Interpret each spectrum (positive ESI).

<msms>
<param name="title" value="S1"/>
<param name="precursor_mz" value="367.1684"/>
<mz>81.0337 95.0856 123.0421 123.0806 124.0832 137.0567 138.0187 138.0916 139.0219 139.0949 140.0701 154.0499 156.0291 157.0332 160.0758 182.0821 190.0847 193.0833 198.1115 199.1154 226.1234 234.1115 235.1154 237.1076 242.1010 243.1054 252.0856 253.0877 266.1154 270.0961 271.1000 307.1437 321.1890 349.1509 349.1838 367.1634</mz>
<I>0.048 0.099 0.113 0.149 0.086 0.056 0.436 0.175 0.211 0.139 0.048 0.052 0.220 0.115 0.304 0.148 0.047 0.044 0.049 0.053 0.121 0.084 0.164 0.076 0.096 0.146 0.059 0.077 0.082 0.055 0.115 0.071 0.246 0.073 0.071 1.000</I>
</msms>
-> Fragments with one fitting formula: 154.0499 C7H8NO3+, 138.0916 C8H12NO+, 123.0806 C8H11O+, 95.0856 C7H11+, 81.0337 C5H5O+. No formula scored well. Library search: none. Observed at 15.2 min.

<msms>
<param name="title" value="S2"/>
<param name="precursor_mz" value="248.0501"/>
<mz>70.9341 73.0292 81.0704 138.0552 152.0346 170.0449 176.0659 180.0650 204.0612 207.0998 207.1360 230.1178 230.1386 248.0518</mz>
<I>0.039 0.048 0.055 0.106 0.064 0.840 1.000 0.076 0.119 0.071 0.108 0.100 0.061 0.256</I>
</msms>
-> Losses from the precursor: CO2 to 204.0612. No formula scored well. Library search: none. Observed at 15.2 min.

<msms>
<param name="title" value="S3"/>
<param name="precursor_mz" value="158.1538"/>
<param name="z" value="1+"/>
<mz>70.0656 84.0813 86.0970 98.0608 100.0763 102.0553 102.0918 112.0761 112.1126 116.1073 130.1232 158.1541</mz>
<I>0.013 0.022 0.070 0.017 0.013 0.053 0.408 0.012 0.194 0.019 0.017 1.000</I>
<ion>"" "C5H10N+ loss of C4H10O" "C5H12N+ loss of C4H8O" "" "" "" "C5H12NO+ loss of C4H8" "" "C7H14N+ loss of C2H6O" "C6H14NO+ loss of C3H6" "C7H16NO+ loss of C2H4" "C9H20NO+ precursor"</ion>
</msms>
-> Likely formula C9H19NO ([M+H]+, ion C9H20NO+). (p = 0.88). Observed at 15.2 min.

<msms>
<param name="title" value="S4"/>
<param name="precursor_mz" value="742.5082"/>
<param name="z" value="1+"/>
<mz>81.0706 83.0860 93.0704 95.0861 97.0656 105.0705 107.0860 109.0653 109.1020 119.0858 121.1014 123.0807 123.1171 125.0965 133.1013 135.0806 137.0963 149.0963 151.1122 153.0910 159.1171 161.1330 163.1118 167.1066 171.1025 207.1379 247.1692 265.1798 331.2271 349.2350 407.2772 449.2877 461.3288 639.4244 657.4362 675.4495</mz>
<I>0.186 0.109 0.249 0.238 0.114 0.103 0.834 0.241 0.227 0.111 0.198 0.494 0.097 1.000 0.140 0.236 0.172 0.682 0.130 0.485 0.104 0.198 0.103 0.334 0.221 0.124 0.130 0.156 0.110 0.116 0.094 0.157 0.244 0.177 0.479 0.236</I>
<ion>"C6H9+" "C6H11+" "C7H9+" "C7H11+" "C6H9O+" "C8H9+" "C8H11+" "C7H9O+" "C8H13+" "C9H11+" "C9H13+" "C8H11O+" "C9H15+" "C8H13O+" "C10H13+" "C9H11O+" "C9H13O+" "C10H13O+" "C10H15O+" "C9H13O2+" "C12H15+" "C12H17+" "C11H15O+" "C10H15O2+" "C9H15O3+" "C13H19O2+" "C16H23O2+" "C16H25O3+" "C21H31O3+" "" "" "" "" "" "C39H61O8+ loss of CH11NO3" "C39H63O9+ loss of CH9NO2"</ion>
</msms>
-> [M+NH4]+ of C40H68O11; best candidate, uncertain: Nigericin, COC1CC(CC2CCC(C)C(C(C)C(=O)O)O2)OC2(OC(C)(C3CCC(C)(C4OC(C5OC(O)(CO)C(C)CC5C)CC4C)O3)CC2C)C1C. (p = 0.53). Observed at 15.3 min.
Ranked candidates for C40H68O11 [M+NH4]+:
Nigericin, COC1CC(CC2CCC(C)C(C(C)C(=O)O)O2)OC2(OC(C)(C3CCC(C)(C4OC(C5OC(O)(CO)C(C)CC5C)CC4C)O3)CC2C)C1C, p=53%
Abierixin, COC1CC(CC(O)CCC(C)C=C(C)C(=O)O)OC2(OC(C)(C3CCC(C)(C4OC(C5OC(O)(CO)C(C)CC5C)CC4C)O3)CC2C)C1C, p=12%
CC1CC(C)C(O)(CO)OC1C1CC(C)C(C2(C)CCC(C3(C)CC(C)C4(OC(CC5CCC(C)C(C(C)C(=O)O)O5)CC(CO)C4C)O3)O2)O1, p=4%
other, p=31%

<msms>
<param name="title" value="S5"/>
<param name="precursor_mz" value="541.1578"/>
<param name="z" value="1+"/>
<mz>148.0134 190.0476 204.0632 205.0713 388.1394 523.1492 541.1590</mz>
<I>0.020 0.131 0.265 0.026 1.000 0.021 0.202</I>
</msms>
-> Candidate ion formulas, none certain: C28H26N2NaO8+ 0.70. The first would be C28H26N2O8 as [M+Na]+. Assuming C28H26N2NaO8+: fragments: 388.1394 C20H22NO7+, 204.0632 C9H11NNaO3+, 190.0476 C8H9NNaO3+. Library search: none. Observed at 15.3 min.

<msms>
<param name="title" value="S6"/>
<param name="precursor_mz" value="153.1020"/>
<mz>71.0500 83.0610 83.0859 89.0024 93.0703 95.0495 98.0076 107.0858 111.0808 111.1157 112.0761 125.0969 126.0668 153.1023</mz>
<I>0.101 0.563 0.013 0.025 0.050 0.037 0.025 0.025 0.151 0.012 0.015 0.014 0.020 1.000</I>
<ion>"C4H7O+ loss of C4H6N2" "C4H7N2+ loss of C4H6O" "" "" "C7H9+ loss of CH4N2O" "C6H7O+ loss of C2H6N2" "" "" "C7H11O+ loss of CH2N2" "" "" "" "" "C8H13N2O+ precursor"</ion>
</msms>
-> Likely formula C8H12N2O ([M+H]+, ion C8H13N2O+). (p = 0.71). Observed at 15.3 min.

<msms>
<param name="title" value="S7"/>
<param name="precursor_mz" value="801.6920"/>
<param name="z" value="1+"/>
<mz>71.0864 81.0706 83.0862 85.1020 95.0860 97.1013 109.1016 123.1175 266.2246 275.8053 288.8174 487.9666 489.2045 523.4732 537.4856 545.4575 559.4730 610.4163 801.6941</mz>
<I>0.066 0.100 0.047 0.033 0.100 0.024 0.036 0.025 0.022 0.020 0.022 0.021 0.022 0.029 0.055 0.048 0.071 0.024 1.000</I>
<ion>"C5H11+" "C6H9+" "C6H11+" "C6H13+" "C7H11+" "C7H13+" "C8H13+" "C9H15+" "" "" "" "" "" "C33H63O4+" "C32H66NaO4+" "" "" "" "C49H94NaO6+ precursor"</ion>
</msms>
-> Tentative composition C49H94NaO6+. Observed at 15.4 min.

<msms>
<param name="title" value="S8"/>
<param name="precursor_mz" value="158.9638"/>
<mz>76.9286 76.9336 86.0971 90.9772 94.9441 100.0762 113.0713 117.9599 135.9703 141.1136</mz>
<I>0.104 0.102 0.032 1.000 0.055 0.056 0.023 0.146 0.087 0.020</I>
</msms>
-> Likely inorganic or metal-containing ion. (p = 0.80). Observed at 15.5 min.

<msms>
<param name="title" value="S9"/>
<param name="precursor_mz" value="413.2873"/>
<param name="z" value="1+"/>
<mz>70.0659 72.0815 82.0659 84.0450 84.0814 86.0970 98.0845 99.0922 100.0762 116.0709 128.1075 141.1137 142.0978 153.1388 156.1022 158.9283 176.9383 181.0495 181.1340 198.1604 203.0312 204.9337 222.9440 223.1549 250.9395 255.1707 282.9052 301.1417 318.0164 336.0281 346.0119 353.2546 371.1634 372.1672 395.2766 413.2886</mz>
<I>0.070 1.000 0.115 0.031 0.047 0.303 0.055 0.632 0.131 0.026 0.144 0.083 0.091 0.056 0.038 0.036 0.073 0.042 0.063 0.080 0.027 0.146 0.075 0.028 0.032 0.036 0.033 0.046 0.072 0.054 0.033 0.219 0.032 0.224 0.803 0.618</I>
<ion>"C4H8N+" "C4H10N+" "C5H8N+" "" "C5H10N+" "C5H12N+" "" "C5H11N2+" "C5H10NO+" "" "C7H14NO+" "C6H13N4+" "C6H12N3O+" "C9H17N2+" "" "" "" "C9H9O4+" "C10H17N2O+" "C10H20N3O+" "" "" "" "" "" "" "" "" "" "" "" "C18H33N4O3+ loss of CH4N2O" "" "" "C19H35N6O3+ loss of H2O" "C19H37N6O4+ precursor"</ion>
</msms>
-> Tentatively Leupeptin analogue LVR (or VLR), CC(=O)NC(CC(C)C)C(=O)NC(C(=O)NC(C=O)CCCN=C(N)N)C(C)C or a related isomer (C19H36N6O4, [M+H]+). Class: Carboxylic acids and derivatives. (p = 0.70). Observed at 15.5 min.

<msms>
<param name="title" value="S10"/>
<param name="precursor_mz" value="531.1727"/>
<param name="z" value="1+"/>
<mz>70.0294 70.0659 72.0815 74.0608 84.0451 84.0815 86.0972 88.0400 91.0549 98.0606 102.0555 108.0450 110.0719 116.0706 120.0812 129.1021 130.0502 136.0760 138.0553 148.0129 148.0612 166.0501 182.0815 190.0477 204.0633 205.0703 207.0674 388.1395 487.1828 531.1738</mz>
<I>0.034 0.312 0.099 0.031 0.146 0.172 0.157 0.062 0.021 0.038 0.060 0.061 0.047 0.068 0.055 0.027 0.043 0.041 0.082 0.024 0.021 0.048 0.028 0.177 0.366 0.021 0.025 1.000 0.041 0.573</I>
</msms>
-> Fragments with one fitting formula: 138.0553 C7H8NO2+, 120.0812 C8H10N+, 116.0706 C5H10NO2+, 108.0450 C6H6NO+, 102.0555 C4H8NO2+, 88.0400 C3H6NO2+, 86.0972 C5H12N+, 84.0815 C5H10N+, 84.0451 C4H6NO+, 72.0815 C4H10N+. Possible markers: 86.0972 (leucine or isoleucine immonium), 84.0815 (lysine or pipecolate immonium). No formula scored well. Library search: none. Observed at 15.5 min.

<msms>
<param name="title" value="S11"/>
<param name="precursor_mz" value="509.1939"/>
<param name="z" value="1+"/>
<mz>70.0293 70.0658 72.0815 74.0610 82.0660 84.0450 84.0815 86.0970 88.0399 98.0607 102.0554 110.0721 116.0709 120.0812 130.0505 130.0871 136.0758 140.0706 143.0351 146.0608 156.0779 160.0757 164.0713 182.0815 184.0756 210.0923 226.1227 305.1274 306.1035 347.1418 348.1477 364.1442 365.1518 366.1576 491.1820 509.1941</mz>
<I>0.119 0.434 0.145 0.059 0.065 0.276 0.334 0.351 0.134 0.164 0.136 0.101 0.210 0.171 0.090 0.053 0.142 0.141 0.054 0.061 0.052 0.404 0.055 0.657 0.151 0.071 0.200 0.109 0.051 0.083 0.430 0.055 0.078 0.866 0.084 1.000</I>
<ion>"C3H4NO+" "C4H8N+" "C4H10N+" "C3H8NO+" "C5H8N+" "C4H6NO+" "C5H10N+" "C5H12N+" "C3H6NO2+" "C5H8NO+" "C4H8NO2+" "" "C5H10NO2+" "C8H10N+" "C5H8NO3+" "C6H12NO2+" "C8H10NO+" "C7H10NO2+" "C6H7O4+" "C9H8NO+" "" "C10H10NO+" "C9H10NO2+" "C9H12NO3+" "C12H10NO+" "C14H12NO+" "C15H16NO+" "C16H19NO5+•" "" "" "C21H20N2O3+•" "" "" "C21H22N2O4+•" "C27H27N2O7+ loss of H2O" "C27H29N2O8+ precursor"</ion>
</msms>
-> Tentative composition C27H29N2O8+. This ion alone may not settle the call. (p = 0.52). Observed at 15.6 min.

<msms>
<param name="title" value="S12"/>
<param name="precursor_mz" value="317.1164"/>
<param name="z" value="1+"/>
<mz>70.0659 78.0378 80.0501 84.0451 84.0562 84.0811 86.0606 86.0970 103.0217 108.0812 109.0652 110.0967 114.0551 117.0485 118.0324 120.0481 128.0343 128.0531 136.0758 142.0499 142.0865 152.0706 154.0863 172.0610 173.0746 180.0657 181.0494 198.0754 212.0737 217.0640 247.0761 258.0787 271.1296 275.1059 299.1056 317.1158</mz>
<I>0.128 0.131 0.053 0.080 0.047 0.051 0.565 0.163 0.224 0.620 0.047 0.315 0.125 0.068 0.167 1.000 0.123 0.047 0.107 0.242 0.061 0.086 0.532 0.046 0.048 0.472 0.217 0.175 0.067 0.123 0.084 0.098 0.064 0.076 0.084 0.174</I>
<ion>"C4H8N+" "C2H8NS+" "C5H6N+" "C4H6NO+" "" "C5H10N+" "C4H8NO+" "C5H12N+" "C4H7OS+" "C7H10N+" "C7H9O+" "C7H12N+" "C5H8NO2+" "C4H9N2S+" "C4H8NOS+" "C4H10NOS+" "C5H6NO3+" "C6H10NS+" "C8H10NO+" "C6H8NO3+" "C7H12NO2+" "C8H10NO2+" "C8H12NO2+" "C7H10NO4+" "C7H13N2OS+" "C9H10NO3+" "C9H9O4+" "" "C10H14NO2S+" "C8H13N2O3S+" "C9H15N2O4S+ loss of C4H6O" "" "C12H19N2O5+ loss of CH2S" "C11H19N2O4S+ loss of C2H2O" "C13H19N2O4S+ loss of H2O" "C13H21N2O5S+ precursor"</ion>
</msms>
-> Tentatively Carbapenam 17927-D, CC(=O)NCCSC1CC2C(C(C)O)C(=O)N2C1C(=O)O or a related isomer (C13H20N2O5S, [M+H]+). (p = 0.50). Observed at 15.6 min.
Ranked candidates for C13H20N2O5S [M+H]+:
Carbapenam 17927-D, CC(=O)NCCSC1CC2C(C(C)O)C(=O)N2C1C(=O)O, p=20%
other, p=80%

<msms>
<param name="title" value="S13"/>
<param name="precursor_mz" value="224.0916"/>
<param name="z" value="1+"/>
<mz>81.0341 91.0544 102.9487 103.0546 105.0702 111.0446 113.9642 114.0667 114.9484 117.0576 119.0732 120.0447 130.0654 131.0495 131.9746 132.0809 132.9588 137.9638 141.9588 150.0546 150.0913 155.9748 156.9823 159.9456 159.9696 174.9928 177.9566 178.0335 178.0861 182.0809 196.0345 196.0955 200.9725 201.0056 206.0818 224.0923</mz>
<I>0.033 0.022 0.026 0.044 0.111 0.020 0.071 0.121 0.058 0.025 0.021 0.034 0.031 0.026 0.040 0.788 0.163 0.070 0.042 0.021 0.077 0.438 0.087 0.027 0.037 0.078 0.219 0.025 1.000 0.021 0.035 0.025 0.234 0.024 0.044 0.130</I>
<ion>"" "" "" "C8H7+" "C8H9+" "" "" "" "" "" "" "" "" "" "" "C9H10N+ loss of C2H4O4" "" "" "" "" "C9H12NO+ loss of C2H2O3" "" "" "" "" "" "" "" "C10H12NO2+ loss of CH2O2" "" "" "" "" "" "C11H12NO3+ loss of H2O" "C11H14NO4+ precursor"</ion>
</msms>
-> Tentative composition C11H14NO4+. This spectrum alone may not be enough to confirm it. (p = 0.66). Observed at 15.6 min.
Ranked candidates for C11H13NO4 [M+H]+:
2-(carboxymethylamino)-3-phenylpropanoic acid, O=C(O)CNC(Cc1ccccc1)C(=O)O, p=32%
other, p=68%

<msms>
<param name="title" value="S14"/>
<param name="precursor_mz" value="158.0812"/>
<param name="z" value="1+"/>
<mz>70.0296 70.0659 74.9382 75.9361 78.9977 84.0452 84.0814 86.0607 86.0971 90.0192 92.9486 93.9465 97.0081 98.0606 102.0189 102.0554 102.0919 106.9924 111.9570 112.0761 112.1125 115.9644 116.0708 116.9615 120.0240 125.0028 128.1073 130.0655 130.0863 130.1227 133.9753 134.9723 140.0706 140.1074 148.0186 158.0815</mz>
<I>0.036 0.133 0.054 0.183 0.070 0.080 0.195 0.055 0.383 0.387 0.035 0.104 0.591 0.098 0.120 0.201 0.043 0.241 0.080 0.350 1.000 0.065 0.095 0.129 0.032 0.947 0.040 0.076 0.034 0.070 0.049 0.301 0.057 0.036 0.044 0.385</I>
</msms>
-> Likely formula C7H11NO3 ([M+H]+, ion C7H12NO3+). Some main peaks are unassigned, so the spectrum may be mixed. Observed at 15.6 min.

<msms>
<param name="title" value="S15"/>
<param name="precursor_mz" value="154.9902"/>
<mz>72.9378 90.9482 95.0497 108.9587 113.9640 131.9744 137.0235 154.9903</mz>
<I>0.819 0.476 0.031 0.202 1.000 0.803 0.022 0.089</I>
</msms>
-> Likely inorganic or metal-containing ion. (p = 0.80). Observed at 15.6 min.

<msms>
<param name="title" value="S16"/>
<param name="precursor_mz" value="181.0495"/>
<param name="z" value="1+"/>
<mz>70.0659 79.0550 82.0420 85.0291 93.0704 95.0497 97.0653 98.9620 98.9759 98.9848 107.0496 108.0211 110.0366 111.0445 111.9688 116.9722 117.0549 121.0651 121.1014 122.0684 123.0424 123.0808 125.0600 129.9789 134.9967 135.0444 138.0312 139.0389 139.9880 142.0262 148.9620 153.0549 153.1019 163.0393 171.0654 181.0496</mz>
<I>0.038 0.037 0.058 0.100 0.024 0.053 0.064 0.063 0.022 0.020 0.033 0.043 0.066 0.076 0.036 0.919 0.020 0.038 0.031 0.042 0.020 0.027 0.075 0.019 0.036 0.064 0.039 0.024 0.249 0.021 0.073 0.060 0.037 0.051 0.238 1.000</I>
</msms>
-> Composition C9H9O4+; not identified further. Some main peaks are unassigned, so the spectrum may be mixed. Observed at 15.6 min.

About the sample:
Source: Streptomyces cattleya
Acquired on: Q Exactive
Study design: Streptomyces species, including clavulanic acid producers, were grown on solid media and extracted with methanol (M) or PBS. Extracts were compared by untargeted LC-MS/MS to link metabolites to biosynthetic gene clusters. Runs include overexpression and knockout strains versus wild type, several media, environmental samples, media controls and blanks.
Medium: R5A
Genotype: wild type
Extract: PBS
Title: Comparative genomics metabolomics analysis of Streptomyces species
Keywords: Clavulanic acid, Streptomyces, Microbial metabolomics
